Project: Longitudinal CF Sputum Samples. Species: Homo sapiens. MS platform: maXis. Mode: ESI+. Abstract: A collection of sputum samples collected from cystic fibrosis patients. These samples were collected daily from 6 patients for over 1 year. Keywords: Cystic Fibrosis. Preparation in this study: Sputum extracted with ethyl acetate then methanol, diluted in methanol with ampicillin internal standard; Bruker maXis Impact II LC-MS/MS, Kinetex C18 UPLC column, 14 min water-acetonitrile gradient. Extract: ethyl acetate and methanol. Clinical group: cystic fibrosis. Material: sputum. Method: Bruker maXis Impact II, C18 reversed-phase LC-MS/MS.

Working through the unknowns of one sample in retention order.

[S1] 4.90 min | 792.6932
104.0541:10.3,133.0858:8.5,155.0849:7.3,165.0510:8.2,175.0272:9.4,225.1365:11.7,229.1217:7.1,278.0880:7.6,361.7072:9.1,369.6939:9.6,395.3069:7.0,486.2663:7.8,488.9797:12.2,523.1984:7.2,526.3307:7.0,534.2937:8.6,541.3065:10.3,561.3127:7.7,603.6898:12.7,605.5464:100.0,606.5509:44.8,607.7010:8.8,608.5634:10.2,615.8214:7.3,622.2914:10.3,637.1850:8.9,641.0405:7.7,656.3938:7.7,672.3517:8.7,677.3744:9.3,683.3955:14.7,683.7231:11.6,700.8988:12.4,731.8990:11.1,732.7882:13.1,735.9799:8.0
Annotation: By mass alone: 155.0849 C12H11+.

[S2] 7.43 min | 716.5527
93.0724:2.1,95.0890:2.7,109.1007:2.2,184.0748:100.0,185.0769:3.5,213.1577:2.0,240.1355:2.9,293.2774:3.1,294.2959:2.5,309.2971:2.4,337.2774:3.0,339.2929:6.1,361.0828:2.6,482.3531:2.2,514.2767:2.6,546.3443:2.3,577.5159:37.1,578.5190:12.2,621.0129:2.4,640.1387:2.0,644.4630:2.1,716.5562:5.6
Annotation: C40H79NO7P+; most likely C40H78NO7P as [M+H]+. No structure assigned. Likely class: Glycerophospholipids.

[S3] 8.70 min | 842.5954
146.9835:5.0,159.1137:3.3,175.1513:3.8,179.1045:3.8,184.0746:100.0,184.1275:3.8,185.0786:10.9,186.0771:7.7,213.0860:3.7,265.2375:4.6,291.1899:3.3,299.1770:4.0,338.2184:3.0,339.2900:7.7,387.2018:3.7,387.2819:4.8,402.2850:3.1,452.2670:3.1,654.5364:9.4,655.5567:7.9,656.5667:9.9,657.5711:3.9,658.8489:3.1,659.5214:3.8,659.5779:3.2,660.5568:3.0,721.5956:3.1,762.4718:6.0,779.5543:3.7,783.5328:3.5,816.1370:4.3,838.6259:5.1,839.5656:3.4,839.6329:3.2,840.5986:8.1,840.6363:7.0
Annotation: Best ion formula, uncertain: C48H86NNaO7P+. Another ion of the same compound would help confirm this.
